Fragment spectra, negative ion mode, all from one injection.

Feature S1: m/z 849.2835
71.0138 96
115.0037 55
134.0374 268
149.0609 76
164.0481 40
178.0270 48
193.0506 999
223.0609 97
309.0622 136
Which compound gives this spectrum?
Fragments with one fitting formula: 115.0037 C4H3O4-, 71.0138 C3H3O2-. No confident formula. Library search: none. Energy setting: 27.5.

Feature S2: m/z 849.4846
59.0139 97 C2H3O2-
71.0139 97 C3H3O2-
89.0244 99 C3H5O3-
101.0245 107 C4H5O3-
113.0241 21 C5H5O3-
151.1128 135 C10H15O-
169.1235 452 C10H17O2-
213.1132 60 C11H17O4-
255.2330 513 C16H31O2-
849.4862 999 C42H73O17- (precursor)
Which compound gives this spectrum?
Ion C42H73O17-, likely [M-H]- of C42H74O17; structure open. Confidence 0.83. Energy setting: 27.5.

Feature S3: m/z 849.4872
59.0138 82 C2H3O2-
71.0138 83 C3H3O2-
89.0243 111 C3H5O3-
101.0246 106 C4H5O3-
151.1125 100 C10H15O-
169.1234 717 C10H17O2-
213.1132 135 C11H17O4-
255.2330 288 C16H31O2-
849.4870 999 C42H73O17- (precursor)
Identity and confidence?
Ion C42H73O17-, likely [M-H]- of C42H74O17; structure open. Confidence 0.82. Energy setting: 27.5.

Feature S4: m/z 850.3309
121.0295 999 C7H5O2-
319.1550 219 C18H23O5-
525.2130 403 C29H33O9-
730.2824 48
What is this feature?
Ion formula probably C44H52NO16-. Class: Prenol lipids. Confidence 0.81. Energy setting: 27.5.
Ranked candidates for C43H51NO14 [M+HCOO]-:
- CC(=O)OC12COC1CC(O)C1(C)C(=O)C(=O)C3=C(C)C(OC(=O)C(O)C(NC(=O)OC(C)(C)C)c4ccccc4)CC(O)(C(OC(=O)c4ccccc4)C21)C3(C)C, p=14%
- none of these, p=86%

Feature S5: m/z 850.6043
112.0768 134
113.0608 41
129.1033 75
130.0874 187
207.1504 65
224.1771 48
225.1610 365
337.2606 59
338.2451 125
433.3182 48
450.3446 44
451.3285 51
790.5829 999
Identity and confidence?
Precursor loses C2H4O2 to 790.5829. Fragments with one fitting formula: 130.0874 C6H12NO2-, 129.1033 C6H13N2O-, 112.0768 C6H10NO-. No confident formula. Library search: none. Energy setting: 27.5.

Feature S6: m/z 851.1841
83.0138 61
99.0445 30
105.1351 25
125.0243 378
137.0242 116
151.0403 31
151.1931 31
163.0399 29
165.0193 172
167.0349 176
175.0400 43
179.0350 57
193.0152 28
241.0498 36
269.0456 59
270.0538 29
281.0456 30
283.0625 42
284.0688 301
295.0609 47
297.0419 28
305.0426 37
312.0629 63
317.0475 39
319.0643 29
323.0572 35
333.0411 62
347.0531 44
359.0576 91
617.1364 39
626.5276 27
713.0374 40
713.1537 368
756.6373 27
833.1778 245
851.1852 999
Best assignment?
Fragments with one fitting formula: 137.0242 C7H5O3-, 125.0243 C6H5O3-, 83.0138 C4H3O2-. No confident formula. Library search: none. Energy setting: 27.5.

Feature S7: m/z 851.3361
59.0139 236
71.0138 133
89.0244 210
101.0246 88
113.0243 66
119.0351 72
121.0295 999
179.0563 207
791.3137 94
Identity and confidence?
Fragments with one fitting formula: 119.0351 C4H7O4-, 113.0243 C5H5O3-, 101.0246 C4H5O3-, 89.0244 C3H5O3-, 71.0138 C3H3O2-, 59.0139 C2H3O2-. No confident formula. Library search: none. Energy setting: 27.5.

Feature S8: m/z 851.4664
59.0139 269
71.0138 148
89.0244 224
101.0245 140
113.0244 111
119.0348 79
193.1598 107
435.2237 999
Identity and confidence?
Fragments with one fitting formula: 113.0244 C5H5O3-, 101.0245 C4H5O3-, 89.0244 C3H5O3-, 71.0138 C3H3O2-, 59.0139 C2H3O2-. No confident formula. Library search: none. Energy setting: 27.5.

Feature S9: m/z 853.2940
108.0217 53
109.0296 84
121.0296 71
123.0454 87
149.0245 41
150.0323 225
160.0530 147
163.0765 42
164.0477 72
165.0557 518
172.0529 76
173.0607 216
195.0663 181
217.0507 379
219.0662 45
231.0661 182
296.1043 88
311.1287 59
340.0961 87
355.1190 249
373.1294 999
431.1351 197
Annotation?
Fragments with one fitting formula: 123.0454 C7H7O2-, 109.0296 C6H5O2-. No confident formula. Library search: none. Energy setting: 27.5.

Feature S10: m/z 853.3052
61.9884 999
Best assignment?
Ion formula probably C44H49N6O8S2-. Confidence 0.51. Energy setting: 27.5.

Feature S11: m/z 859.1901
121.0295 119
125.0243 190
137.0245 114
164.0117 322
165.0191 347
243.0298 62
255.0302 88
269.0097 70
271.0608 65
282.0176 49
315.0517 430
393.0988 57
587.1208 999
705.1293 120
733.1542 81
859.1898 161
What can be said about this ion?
Fragments with one fitting formula: 165.0191 C8H5O4-, 125.0243 C6H5O3-. No confident formula. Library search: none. Energy setting: 27.5.

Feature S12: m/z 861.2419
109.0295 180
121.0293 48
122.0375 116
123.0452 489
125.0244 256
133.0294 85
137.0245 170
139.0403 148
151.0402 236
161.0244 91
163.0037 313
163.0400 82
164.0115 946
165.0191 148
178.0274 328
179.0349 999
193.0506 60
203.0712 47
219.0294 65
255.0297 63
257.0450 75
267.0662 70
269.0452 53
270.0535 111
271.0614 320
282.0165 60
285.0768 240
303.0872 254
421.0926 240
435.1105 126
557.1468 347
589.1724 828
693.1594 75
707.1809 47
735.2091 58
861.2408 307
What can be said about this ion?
Fragments with one fitting formula: 165.0191 C8H5O4-, 139.0403 C7H7O3-, 125.0244 C6H5O3-, 123.0452 C7H7O2-, 109.0295 C6H5O2-. No confident formula. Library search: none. Energy setting: 27.5.

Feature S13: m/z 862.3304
112.0404 317 C5H6NO2-
119.0501 107 C8H7O-
121.0295 999 C7H5O2-
125.0244 43 C6H5O3-
162.0564 93 C9H8NO2-
165.0917 48 C10H13O2-
180.0666 202 C9H10NO3-
202.0876 40 C12H12NO2-
230.0831 86 C13H12NO3-
276.0879 276 C14H14NO5-
294.0992 97 C14H16NO6-
319.1550 324 C18H23O5-
525.2137 223 C29H33O9-
784.2941 47
862.3303 285 C45H52NO16- (precursor)
Best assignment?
Ion formula probably C45H52NO16-. Confidence 0.58. Energy setting: 27.5.
Ranked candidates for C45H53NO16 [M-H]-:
- CC(=O)OC1C(=O)C2(C)C(O)CC3OCC3(OC(C)=O)C2C(OC(=O)c2ccccc2)C2(O)CC(OC(=O)C(O)C(NC(=O)OC3CCOC3)c3ccccc3)C(C)=C1C2(C)C, p=20%
- none of these, p=80%

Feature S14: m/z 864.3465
121.0295 999 C7H5O2-
319.1548 245 C18H23O5-
525.2131 449 C29H33O9-
744.3039 49 C41H46NO12-
What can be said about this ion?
Ion C45H54NO16-, likely [M+HCOO]- of C44H53NO14; structure open. Confidence 0.71. Energy setting: 27.5.

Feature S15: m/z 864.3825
121.0295 999 C7H5O2-
278.1406 273 C15H20NO4-
421.1880 239 C22H29O8-
682.3268 44
Identity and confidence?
Ion formula probably C46H58NO15-. Confidence 0.74. Energy setting: 27.5.
Ranked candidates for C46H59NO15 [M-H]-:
- COC1CC2OCC2(OC(C)=O)C2C(OC(=O)c3ccccc3)C3(O)CC(OC(=O)C(O)C(NC(=O)OC(C)(C)C)c4ccccc4)C(C)=C(C(OC(C)=O)C(O)C12C)C3(C)C, p=20%
- COC1C(OC(C)=O)C2=C(C)C(OC(=O)C(O)C(NC(=O)OC(C)(C)C)c3ccccc3)CC(O)(C(OC(=O)c3ccccc3)C3C4(OC(C)=O)COC4CC(O)C13C)C2(C)C, p=5%
- CCC(C)(C)OC(=O)NC(c1ccccc1)C(O)C(=O)OC1CC2(O)C(OC(=O)c3ccccc3)C3C4(OC(C)=O)COC4CC(O)C3(C)C(O)C(OC(C)=O)C(=C1C)C2(C)C, p=3%
- none of these, p=72%

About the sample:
Source given for the study: Taxus wallichiana var. chinensis
Instrument: Q Exactive
Data set: Reference metabolome of Taxus wallichiana var. chinensis, several tissues, redundant spectra removed
